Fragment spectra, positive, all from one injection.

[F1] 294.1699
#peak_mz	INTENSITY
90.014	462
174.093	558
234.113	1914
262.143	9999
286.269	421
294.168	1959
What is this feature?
Best ion formula, uncertain: C16H24NO4+. Confidence 0.83. It comes off at 205 s.
Peaks:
  m/z 294.168 C16H24NO4+ precursor
  m/z 262.143 C15H20NO3+ loss of CH4O
  m/z 234.113 C13H16NO3+ loss of C3H8O

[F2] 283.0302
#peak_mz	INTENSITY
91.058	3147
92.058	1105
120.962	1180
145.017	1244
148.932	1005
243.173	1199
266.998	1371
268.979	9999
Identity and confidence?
Reads as inorganic or metal-containing ion. Confidence 0.80. It comes off at 264 s.

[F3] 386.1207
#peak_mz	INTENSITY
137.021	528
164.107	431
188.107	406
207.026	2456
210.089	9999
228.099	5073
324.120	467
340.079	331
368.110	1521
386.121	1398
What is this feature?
C18H21NNaO7+; most likely C18H21NO7 as [M+Na]+. No structure assigned. Confidence 0.70. It comes off at 250 s.
Peaks:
  m/z 386.121 C18H21NNaO7+ precursor
  m/z 368.110 C18H19NNaO6+ loss of H2O
  m/z 228.099 C12H15NNaO2+ loss of C6H6O5
  m/z 210.089 C12H13NNaO+ loss of C6H8O6
  m/z 207.026 C8H8NaO5+ loss of C10H13NO2
  m/z 188.107 C12H14NO+ loss of C6H7NaO6
  m/z 164.107 C10H14NO+
  m/z 137.021 C5H6NaO3+

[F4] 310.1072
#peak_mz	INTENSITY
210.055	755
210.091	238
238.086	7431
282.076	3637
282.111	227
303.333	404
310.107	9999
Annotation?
Best ion formula, uncertain: C18H16NO4+. Confidence 0.58. It comes off at 215 s.
Peaks:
  m/z 310.107 C18H16NO4+ precursor
  m/z 282.076 C16H12NO4+ loss of C2H4
  m/z 238.086 C15H12NO2+ loss of C3H4O2
  m/z 210.055 C13H8NO2+ loss of C5H8O2

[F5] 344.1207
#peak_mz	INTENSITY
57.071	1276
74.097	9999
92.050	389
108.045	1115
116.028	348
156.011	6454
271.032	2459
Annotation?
Fragments with one fitting formula: 108.045 C6H6NO+, 74.097 C4H12N+. It comes off at 284 s.

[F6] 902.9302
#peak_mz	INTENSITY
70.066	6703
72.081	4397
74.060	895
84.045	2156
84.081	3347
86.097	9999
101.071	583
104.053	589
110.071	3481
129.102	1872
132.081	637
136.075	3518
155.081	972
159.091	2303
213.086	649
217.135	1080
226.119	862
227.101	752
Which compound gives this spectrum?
Fragments with one fitting formula: 136.075 C8H10NO+, 132.081 C9H10N+, 110.071 C5H8N3+, 101.071 C4H9N2O+, 86.097 C5H12N+, 84.081 C5H10N+, 84.045 C4H6NO+, 74.060 C3H8NO+, 72.081 C4H10N+, 70.066 C4H8N+. It comes off at 283 s.

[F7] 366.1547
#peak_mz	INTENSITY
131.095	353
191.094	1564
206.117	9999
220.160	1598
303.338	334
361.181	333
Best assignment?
Best ion formula, uncertain: C18H24NO7+. Confidence 0.68. It comes off at 194 s.
Peaks:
  m/z 206.117 C12H16NO2+ loss of C6H8O5
  m/z 191.094 C11H13NO2+•

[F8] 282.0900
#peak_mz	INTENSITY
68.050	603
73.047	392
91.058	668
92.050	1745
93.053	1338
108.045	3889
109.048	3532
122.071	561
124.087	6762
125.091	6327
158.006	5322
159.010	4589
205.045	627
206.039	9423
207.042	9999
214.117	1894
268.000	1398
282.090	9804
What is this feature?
Fragments with one fitting formula: 124.087 C6H10N3+, 122.071 C6H8N3+, 108.045 C6H6NO+, 92.050 C6H6N+, 68.050 C4H6N+. It comes off at 255 s.

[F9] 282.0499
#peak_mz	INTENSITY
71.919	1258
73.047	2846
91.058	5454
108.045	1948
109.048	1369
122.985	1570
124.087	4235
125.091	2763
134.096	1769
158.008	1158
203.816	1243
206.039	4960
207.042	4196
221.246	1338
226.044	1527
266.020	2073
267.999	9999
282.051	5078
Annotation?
Fragments with one fitting formula: 124.087 C6H10N3+, 108.045 C6H6NO+. It comes off at 265 s.

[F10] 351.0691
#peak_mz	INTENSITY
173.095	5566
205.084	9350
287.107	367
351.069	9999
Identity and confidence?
Unknown. It comes off at 271 s.

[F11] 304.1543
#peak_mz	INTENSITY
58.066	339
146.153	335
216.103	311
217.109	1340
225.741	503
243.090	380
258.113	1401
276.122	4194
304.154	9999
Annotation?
The ion is C17H22NO4+. It comes off at 239 s.

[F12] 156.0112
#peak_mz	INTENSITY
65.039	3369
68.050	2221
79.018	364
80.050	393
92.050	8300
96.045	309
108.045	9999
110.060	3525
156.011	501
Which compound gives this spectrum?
Tentatively Sulfanilic acid, Nc1ccc(S(=O)(=O)O)cc1 (C6H7NO3S, [M+H-H2O]+). Confidence 0.66. It comes off at 282 s.
Peaks:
  m/z 156.011 C6H6NO2S+ precursor
  m/z 108.045 C6H6NO+ loss of OS
  m/z 92.050 C6H6N+ loss of O2S
  m/z 68.050 C4H6N+ loss of C2O2S
  m/z 65.039 C5H5+ loss of CHNO2S
Ranked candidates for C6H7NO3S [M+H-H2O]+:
  Sulfanilic acid, Nc1ccc(S(=O)(=O)O)cc1: 0.66
  not listed: 0.34

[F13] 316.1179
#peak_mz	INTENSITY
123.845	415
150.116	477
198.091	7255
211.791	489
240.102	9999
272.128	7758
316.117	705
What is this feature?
Best ion formula, uncertain: C17H18NO5+. Confidence 0.52. It comes off at 215 s.
Peaks:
  m/z 316.117 C17H18NO5+ precursor
  m/z 240.102 C15H14NO2+ loss of C2H4O3
  m/z 198.091 C13H12NO+ loss of C4H6O4

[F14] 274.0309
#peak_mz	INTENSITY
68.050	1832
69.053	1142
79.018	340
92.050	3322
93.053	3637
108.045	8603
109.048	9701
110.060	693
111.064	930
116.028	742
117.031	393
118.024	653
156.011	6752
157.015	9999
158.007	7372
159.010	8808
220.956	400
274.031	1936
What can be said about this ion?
Fragments with one fitting formula: 108.045 C6H6NO+, 92.050 C6H6N+, 68.050 C4H6N+. Formula candidates: C9H12N3O3S2+ (score 0.20, explains 76%). It comes off at 280 s.

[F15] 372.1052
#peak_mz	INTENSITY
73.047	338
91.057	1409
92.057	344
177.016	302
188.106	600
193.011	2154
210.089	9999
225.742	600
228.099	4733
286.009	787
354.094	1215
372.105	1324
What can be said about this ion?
Formula candidates: C17H19NNaO7+ (score 0.55, explains 56%); C12H23NO10P+ (score 0.41, explains 56%). The first would be C17H19NO7 as [M+Na]+. Assuming C17H19NNaO7+: fragments: 228.099 C12H15NNaO2+, 210.089 C12H13NNaO+, 193.011 C7H6NaO5+. It comes off at 192 s.

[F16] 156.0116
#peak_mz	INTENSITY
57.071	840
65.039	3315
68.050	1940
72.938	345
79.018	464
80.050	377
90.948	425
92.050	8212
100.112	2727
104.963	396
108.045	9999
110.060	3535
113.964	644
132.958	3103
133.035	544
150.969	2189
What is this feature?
Fragments with one fitting formula: 108.045 C6H6NO+, 92.050 C6H6N+. It comes off at 255 s.

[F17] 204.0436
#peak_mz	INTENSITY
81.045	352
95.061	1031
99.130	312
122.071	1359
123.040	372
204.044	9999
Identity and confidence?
Best ion formula, uncertain: C6H10N3O3S+. Confidence 0.89. It comes off at 259 s.
Peaks:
  m/z 204.044 C6H10N3O3S+ precursor
  m/z 122.071 C6H8N3+ loss of H2O3S
  m/z 95.061 C5H7N2+ loss of CH3NO3S
  m/z 81.045 C4H5N2+ loss of C2H5NO3S
Ranked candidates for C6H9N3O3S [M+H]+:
  3-amino-5,6-dimethylpyrazine-2-sulfonic acid, Cc1nc(N)c(S(=O)(=O)O)nc1C: 0.26
  Cn1nc2c(c1S(=O)(=O)O)CNC2: 0.05
  not listed: 0.69

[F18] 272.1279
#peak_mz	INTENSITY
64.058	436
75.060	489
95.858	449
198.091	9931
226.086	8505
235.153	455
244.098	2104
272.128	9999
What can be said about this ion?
C16H18NO3+; most likely C16H17NO3 as [M+H]+. No structure assigned. Confidence 0.83. It comes off at 209 s.
Peaks:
  m/z 272.128 C16H18NO3+ precursor
  m/z 244.098 C14H14NO3+ loss of C2H4
  m/z 226.086 C14H12NO2+ loss of C2H6O
  m/z 198.091 C13H12NO+ loss of C3H6O2

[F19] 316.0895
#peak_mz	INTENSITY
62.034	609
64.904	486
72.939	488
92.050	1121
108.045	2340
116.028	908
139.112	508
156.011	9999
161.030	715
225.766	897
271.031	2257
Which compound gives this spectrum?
Fragments with one fitting formula: 108.045 C6H6NO+, 92.050 C6H6N+. It comes off at 280 s.

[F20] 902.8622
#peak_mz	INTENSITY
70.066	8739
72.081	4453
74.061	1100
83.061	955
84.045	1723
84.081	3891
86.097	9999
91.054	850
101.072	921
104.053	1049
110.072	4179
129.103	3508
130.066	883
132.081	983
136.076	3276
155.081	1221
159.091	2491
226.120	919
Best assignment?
Fragments with one fitting formula: 155.081 C7H11N2O2+, 136.076 C8H10NO+, 132.081 C9H10N+, 130.066 C9H8N+, 129.103 C6H13N2O+, 110.072 C5H8N3+, 101.072 C4H9N2O+, 91.054 C7H7+, 86.097 C5H12N+, 84.081 C5H10N+, 84.045 C4H6NO+, 83.061 C4H7N2+, 74.061 C3H8NO+, 72.081 C4H10N+, 70.066 C4H8N+. It comes off at 281 s.

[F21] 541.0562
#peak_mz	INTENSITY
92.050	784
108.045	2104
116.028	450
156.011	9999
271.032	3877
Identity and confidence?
Fragments with one fitting formula: 108.045 C6H6NO+, 92.050 C6H6N+. It comes off at 279 s.

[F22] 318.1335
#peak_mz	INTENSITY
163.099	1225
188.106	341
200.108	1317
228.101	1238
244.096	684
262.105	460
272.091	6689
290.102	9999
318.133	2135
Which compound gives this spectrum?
C17H20NO5+; most likely C17H19NO5 as [M+H]+. No structure assigned. Confidence 0.86. It comes off at 284 s.
Peaks:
  m/z 318.133 C17H20NO5+ precursor
  m/z 290.102 C15H16NO5+ loss of C2H4
  m/z 244.096 C14H14NO3+ loss of C3H6O2
  m/z 200.108 C13H14NO+ loss of C4H6O4
  m/z 163.099 C10H13NO+•

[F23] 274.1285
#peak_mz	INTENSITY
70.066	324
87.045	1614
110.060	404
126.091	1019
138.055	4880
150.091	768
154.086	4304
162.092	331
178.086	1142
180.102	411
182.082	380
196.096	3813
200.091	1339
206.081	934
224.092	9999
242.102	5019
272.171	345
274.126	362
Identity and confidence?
C12H20NO6+; most likely C12H19NO6 as [M+H]+. No structure assigned. Class: Carboxylic acids and derivatives. Confidence 0.86. It comes off at 217 s.
Peaks:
  m/z 242.102 C11H16NO5+ loss of CH4O
  m/z 224.092 C11H14NO4+ loss of CH6O2
  m/z 206.081 C11H12NO3+ loss of CH8O3
  m/z 200.091 C9H14NO4+ loss of C3H6O2
  m/z 196.096 C10H14NO3+ loss of C2H6O3
  m/z 180.102 C10H14NO2+ loss of C2H6O4
  m/z 178.086 C10H12NO2+ loss of C2H8O4
  m/z 154.086 C8H12NO2+ loss of C4H8O4
  m/z 150.091 C9H12NO+ loss of C3H8O5
  m/z 138.055 C7H8NO2+ loss of C5H12O4
  m/z 126.091 C7H12NO+ loss of C5H8O5
  m/z 110.060 C6H8NO+ loss of C6H12O5
  m/z 87.045 C4H7O2+ loss of C8H13NO4

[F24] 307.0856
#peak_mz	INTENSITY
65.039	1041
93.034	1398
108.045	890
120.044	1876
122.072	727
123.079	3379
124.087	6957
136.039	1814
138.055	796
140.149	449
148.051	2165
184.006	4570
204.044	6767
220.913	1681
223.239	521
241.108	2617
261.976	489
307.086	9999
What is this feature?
[M+H]+ of C13H14N4O3S, probably Cc1cc(C)nc(NS(=O)(=O)c2ccc(NC=O)cc2)n1. Confidence 0.73. It comes off at 247 s.
Peaks:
  m/z 307.086 C13H15N4O3S+ precursor
  m/z 241.108 C13H13N4O+ loss of H2O2S
  m/z 204.044 C6H10N3O3S+ loss of C7H5N
  m/z 184.006 C7H6NO3S+ (*S(=O)(=O)c1ccc(NC=O)cc1)
  m/z 148.051 C7H6N3O+ loss of C6H9NO2S
  m/z 138.055 C7H8NO2+ loss of C6H7N3OS
  m/z 136.039 C7H6NO2+ loss of C6H9N3OS
  m/z 124.087 C6H10N3+ (*Nc1nc(C)cc(C)n1)
  m/z 123.079 C6H9N3+•
  m/z 122.072 C6H8N3+ (*Nc1nc(C)cc(C)n1)
  m/z 120.044 C7H6NO+ (*c1ccc(NC=O)cc1)
  m/z 108.045 C6H6NO+ loss of C7H9N3O2S
  m/z 93.034 C6H5O+
  m/z 65.039 C5H5+
Ranked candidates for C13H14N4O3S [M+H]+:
  Cc1cc(C)nc(NS(=O)(=O)c2ccc(NC=O)cc2)n1: 0.73
  not listed: 0.27

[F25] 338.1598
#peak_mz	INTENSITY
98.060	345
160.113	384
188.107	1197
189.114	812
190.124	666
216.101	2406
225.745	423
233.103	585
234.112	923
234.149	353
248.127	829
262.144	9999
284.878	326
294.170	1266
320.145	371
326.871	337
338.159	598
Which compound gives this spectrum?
Best ion formula, uncertain: C17H24NO6+. Confidence 0.85. It comes off at 169 s.
Peaks:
  m/z 338.159 C17H24NO6+ precursor
  m/z 294.170 C16H24NO4+ loss of CO2
  m/z 262.144 C15H20NO3+ loss of C2H4O3
  m/z 190.124 C12H16NO+ loss of C5H8O5
  m/z 188.107 C12H14NO+ loss of C5H10O5

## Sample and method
Acquired on: Q Exactive HF
Preparation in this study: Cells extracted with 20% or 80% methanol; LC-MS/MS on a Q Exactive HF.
Run details: run type: pooled QC
Title: Native metabolomics with CutA (E.coli) and cell extracts
Accession: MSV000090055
